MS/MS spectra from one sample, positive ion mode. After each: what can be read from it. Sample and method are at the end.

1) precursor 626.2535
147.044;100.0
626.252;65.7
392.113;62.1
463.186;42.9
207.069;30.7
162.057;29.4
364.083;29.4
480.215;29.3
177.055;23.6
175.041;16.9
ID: No confident match or formula. Retention time: 3.0 min.

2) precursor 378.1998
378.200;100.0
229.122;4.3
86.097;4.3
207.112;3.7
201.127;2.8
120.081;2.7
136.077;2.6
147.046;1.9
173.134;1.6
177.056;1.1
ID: Fragments with one fitting formula: 120.081 C8H10N+, 86.097 C5H12N+. Possible markers: 120.081 (phenylalanine immonium), 86.097 (leucine or isoleucine immonium). Retention time: 2.9 min.

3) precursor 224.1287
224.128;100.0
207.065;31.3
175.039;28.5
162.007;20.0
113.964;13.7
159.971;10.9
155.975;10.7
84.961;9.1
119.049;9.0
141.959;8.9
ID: Tentative composition C12H18NO3+. The call may need more than this one scan. Some main peaks are unassigned, so the spectrum may be mixed. Retention time: 3.0 min.

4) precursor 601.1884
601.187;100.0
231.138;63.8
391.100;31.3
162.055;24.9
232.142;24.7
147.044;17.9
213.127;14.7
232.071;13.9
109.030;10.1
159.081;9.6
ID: Tentative composition C28H34NaO13+. This scan alone may not settle the call. Retention time: 3.0 min.
Peaks: 601.187: C28H34NaO13+ (precursor); 232.071: C11H13NaO4+•; 231.138: C15H19O2+; 213.127: C15H17O+; 159.081: C11H11O+; 147.044: C9H7O2+

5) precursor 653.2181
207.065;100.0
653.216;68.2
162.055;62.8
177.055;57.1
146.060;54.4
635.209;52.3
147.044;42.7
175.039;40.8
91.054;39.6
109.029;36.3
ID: Tentative composition C29H37N2O15+. Another ion of the same compound would help confirm this. Retention time: 3.1 min.
Peaks: 653.216: C29H37N2O15+ (precursor); 635.209: C29H35N2O14+ (H2O lost); 207.065: C11H11O4+; 177.055: C10H9O3+; 175.039: C10H7O3+; 162.055: C9H8NO2+; 147.044: C9H7O2+; 146.060: C9H8NO+; 109.029: C6H5O2+; 91.054: C7H7+

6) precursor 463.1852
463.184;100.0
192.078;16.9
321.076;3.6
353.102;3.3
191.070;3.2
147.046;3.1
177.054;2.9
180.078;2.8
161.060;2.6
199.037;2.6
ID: [M+Na]+ of C24H28N2O6, probably Diferuloyl putrescine, COc1cc(C=CC(=O)NCCCCNC(=O)C=Cc2ccc(O)c(OC)c2)ccc1O. Class: Cinnamic acids and derivatives. Another ion of the same compound would help confirm this. Retention time: 3.0 min.
Peaks: 463.184: C24H28N2NaO6+ (precursor); 353.102: C20H17O6+; 321.076: C19H13O5+; 199.037: C10H8NaO3+; 192.078: C12H11NNa+; 191.070: C11H11O3+; 180.078: C11H11NNa+; 177.054: C10H9O3+ feruloyl acylium; 161.060: C10H9O2+

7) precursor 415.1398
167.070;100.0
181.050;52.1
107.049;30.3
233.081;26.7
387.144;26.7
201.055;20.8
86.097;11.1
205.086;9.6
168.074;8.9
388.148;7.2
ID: Neutral losses: CO to 387.144. Fragments with one fitting formula: 86.097 C5H12N+. Retention time: 3.0 min.

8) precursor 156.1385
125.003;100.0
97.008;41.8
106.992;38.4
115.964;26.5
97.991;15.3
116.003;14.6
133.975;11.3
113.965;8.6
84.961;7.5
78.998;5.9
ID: Tentative composition C9H18NO+. May be an in-source fragment. Some main peaks are unassigned, so the spectrum may be mixed. Retention time: 2.9 min.

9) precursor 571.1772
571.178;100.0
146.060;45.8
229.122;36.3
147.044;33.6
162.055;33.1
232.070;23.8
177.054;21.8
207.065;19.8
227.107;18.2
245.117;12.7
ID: Likely formula C27H32O12 ([M+Na]+, ion C27H32NaO12+). Retention time: 2.9 min.
Structure candidates for C27H32O12 [M+Na]+, most likely first: COc1cc(C=CC(=O)OCC2OC(Oc3c(OC)cc(C=CCO)cc3OC)C(O)C(O)C2O)ccc1O (in silico) 18%; something else 82%
Peaks: 571.178: C27H32NaO12+ (precursor); 245.117: C15H17O3+; 232.070: C11H13NaO4+•; 229.122: C15H17O2+; 227.107: C15H15O2+; 207.065: C11H11O4+; 177.054: C10H9O3+; 147.044: C9H7O2+

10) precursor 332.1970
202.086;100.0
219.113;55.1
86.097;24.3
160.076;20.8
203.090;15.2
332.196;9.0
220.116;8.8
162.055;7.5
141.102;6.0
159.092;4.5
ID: [M+H]+ of C18H25N3O3; a weak lead is COC(=O)C(Cc1c[nH]c2ccccc12)NC(=O)C(N)CC(C)C or something close to it. Class: Carboxylic acids and derivatives. Retention time: 3.0 min.
Structure candidates for C18H25N3O3 [M+H]+, most likely first: COC(=O)C(Cc1c[nH]c2ccccc12)NC(=O)C(N)CC(C)C 59%; CCC(C)C(N)C(=O)NC(Cc1c[nH]c2ccccc12)C(=O)OC 18%; something else 23%
Peaks: 332.196: C18H26N3O3+ (precursor); 219.113: C12H15N2O2+; 202.086: C12H12NO2+; 162.055: C9H8NO2+; 160.076: C10H10NO+; 159.092: C10H11N2+; 141.102: C7H13N2O+; 86.097: C5H12N+

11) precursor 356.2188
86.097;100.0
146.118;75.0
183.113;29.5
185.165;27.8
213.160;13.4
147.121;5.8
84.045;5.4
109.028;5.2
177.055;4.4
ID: Tentative composition C17H30N3O5+. Retention time: 2.9 min.
Structure candidates for C17H29N3O5 [M+H]+, most likely first: CCC(C)C(NC(=O)C(NC(=O)C1CCC(=O)N1)C(C)C)C(=O)OC (in silico) 6%; COC(=O)C(CC(C)C)NC(=O)C(NC(=O)C1CCC(=O)N1)C(C)C (in silico) 4%; something else 90%
Peaks: 213.160: C11H21N2O2+; 185.165: C10H21N2O+; 183.113: C9H15N2O2+; 177.055: C10H9O3+; 146.118: C7H16NO2+; 109.028: C6H5O2+; 86.097: C5H12N+; 84.045: C4H6NO+

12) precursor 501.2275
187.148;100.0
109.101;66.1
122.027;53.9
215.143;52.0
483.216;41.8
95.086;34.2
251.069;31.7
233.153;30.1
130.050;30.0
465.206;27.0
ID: Formula candidates: C23H37N2O8S+, score 0.26. Neutral losses: H2O to 483.216, 2 H2O to 465.206. Fragments with one fitting formula: 130.050 C5H8NO3+, 109.101 C8H13+, 95.086 C7H11+. Retention time: 3.1 min.

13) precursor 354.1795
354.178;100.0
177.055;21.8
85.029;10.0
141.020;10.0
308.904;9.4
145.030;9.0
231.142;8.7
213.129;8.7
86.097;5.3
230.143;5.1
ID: Fragments with one fitting formula: 86.097 C5H12N+, 85.029 C4H5O2+. Possible markers: 86.097 (leucine or isoleucine immonium). Retention time: 3.0 min.

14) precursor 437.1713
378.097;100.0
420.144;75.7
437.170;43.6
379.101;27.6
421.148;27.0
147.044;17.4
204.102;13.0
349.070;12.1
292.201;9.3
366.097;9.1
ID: Formula candidates: C22H26N2NaO6+, score 0.12. Neutral losses: NH3 to 420.144, C3H9N to 378.097. Retention time: 2.9 min.

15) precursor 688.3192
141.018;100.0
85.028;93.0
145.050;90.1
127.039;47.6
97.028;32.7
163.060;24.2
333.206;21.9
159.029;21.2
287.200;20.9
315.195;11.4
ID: Likely formula C32H46O15 ([M+NH4]+, ion C32H50NO15+). Retention time: 3.1 min.
Peaks: 333.206: C20H29O4+; 315.195: C20H27O3+; 287.200: C19H27O2+; 163.060: C6H11O5+; 159.029: C6H7O5+; 145.050: C6H9O4+; 141.018: C6H5O4+; 127.039: C6H7O3+; 97.028: C5H5O2+; 85.028: C4H5O2+

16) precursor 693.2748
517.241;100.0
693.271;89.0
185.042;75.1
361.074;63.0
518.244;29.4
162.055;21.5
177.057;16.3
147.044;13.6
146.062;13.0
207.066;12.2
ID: Tentative composition C32H46NaO15+. Retention time: 3.1 min.
Peaks: 693.271: C32H46NaO15+ (precursor); 517.241: C26H38NaO9+; 207.066: C11H11O4+; 185.042: C6H10NaO5+; 147.044: C9H7O2+

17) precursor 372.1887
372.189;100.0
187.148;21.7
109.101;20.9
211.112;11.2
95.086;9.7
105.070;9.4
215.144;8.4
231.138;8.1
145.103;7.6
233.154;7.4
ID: Likely formula C18H27N3O4 ([M+Na]+, ion C18H27N3NaO4+). Another ion of the same compound would help confirm this. Retention time: 3.0 min.
Peaks: 372.189: C18H27N3NaO4+ (precursor); 233.154: C15H21O2+; 231.138: C15H19O2+; 215.144: C15H19O+; 211.112: C15H15O+; 187.148: C14H19+; 109.101: C8H13+; 105.070: C8H9+; 95.086: C7H11+

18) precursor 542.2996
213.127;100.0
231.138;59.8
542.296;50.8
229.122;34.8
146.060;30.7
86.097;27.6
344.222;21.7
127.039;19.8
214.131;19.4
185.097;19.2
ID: Fragments with one fitting formula: 86.097 C5H12N+. Possible markers: 86.097 (leucine or isoleucine immonium). Retention time: 3.0 min.

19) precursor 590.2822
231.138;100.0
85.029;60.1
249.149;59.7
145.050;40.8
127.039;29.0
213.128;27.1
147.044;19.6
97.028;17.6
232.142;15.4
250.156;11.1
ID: Likely formula C27H40O13 ([M+NH4]+, ion C27H44NO13+). Retention time: 3.0 min.
Peaks: 250.156: C15H22O3+•; 249.149: C15H21O3+; 231.138: C15H19O2+; 213.128: C15H17O+; 147.044: C9H7O2+; 145.050: C6H9O4+; 127.039: C6H7O3+; 97.028: C5H5O2+; 85.029: C4H5O2+

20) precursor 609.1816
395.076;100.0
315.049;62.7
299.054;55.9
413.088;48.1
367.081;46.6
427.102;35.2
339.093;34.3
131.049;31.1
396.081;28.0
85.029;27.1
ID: Ion formula C28H33O15+; adduct and structure open. Class: Flavonoids. Retention time: 3.0 min.
Peaks: 427.102: C22H19O9+; 413.088: C21H17O9+; 367.081: C20H15O7+; 339.093: C12H19O11+; 315.049: C16H11O7+; 299.054: C16H11O6+; 131.049: C9H7O+; 85.029: C4H5O2+

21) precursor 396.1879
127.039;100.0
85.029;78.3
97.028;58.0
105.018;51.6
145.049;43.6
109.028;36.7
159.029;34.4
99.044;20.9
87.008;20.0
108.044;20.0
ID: Likely formula C16H26O10 ([M+NH4]+, ion C16H30NO10+). Retention time: 3.1 min.
Structure candidates for C16H26O10 [M+NH4]+, most likely first: CCCCCCC(=O)OC1OC(COC(=O)CC(=O)O)C(O)C(O)C1O (in silico) 15%; something else 85%
Peaks: 159.029: C6H7O5+; 145.049: C6H9O4+; 127.039: C6H7O3+; 109.028: C6H5O2+; 105.018: C3H5O4+; 99.044: C5H7O2+; 97.028: C5H5O2+; 87.008: C3H3O3+; 85.029: C4H5O2+

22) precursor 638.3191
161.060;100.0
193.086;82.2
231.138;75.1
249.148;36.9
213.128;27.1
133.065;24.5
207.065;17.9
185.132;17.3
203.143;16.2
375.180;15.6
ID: No confident match or formula. Retention time: 2.9 min.

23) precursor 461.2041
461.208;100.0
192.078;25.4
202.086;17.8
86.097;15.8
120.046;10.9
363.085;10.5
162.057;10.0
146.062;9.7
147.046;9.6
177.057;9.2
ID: Fragments with one fitting formula: 86.097 C5H12N+. Possible markers: 86.097 (leucine or isoleucine immonium). Retention time: 3.0 min.

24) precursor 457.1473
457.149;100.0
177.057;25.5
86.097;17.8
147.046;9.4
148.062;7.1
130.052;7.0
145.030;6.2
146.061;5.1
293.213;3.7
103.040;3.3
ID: Fragments with one fitting formula: 103.040 C4H7O3+, 86.097 C5H12N+. Possible markers: 86.097 (leucine or isoleucine immonium). Retention time: 2.9 min.

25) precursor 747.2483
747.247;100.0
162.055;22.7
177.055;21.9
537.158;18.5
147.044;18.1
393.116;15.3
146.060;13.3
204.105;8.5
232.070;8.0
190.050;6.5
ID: Not annotated. Retention time: 3.0 min.

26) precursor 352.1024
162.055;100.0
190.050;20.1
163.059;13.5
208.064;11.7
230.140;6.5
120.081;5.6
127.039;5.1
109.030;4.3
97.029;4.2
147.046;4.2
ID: Neutral losses: C6H10O5 to 190.050. Fragments with one fitting formula: 120.081 C8H10N+. Retention time: 2.9 min.

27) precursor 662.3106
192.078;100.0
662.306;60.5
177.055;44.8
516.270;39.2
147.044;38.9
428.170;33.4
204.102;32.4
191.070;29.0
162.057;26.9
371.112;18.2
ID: Not annotated. Retention time: 3.0 min.

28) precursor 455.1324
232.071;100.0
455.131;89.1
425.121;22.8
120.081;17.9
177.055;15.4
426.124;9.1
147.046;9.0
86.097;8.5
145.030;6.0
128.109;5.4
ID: Neutral losses: CH2O to 425.121. Fragments with one fitting formula: 120.081 C8H10N+, 86.097 C5H12N+. Possible markers: 120.081 (phenylalanine immonium). Retention time: 3.0 min.

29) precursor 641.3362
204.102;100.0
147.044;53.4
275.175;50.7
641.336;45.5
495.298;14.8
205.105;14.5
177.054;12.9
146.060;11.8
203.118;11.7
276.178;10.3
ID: Formula candidates: C30H49N4O11+, score 0.10; C34H49N4O6S+, score 0.08. Retention time: 3.0 min.

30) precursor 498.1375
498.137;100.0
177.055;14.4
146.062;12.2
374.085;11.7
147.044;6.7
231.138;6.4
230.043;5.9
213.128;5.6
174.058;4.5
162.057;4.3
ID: Unassigned. Retention time: 2.9 min.

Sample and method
Sample origin: Zea mays with Bacillus subtilis
Instrument: Q-Exactive
Preparation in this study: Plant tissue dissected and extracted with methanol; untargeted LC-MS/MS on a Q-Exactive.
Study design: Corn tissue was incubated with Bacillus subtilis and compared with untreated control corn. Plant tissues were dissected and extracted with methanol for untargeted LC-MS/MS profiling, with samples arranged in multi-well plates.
Material: corn plant tissue
Extract: methanol
Treatment: Bacillus subtilis inoculation
Data set: Corn-Bacillus Interaction V
Repository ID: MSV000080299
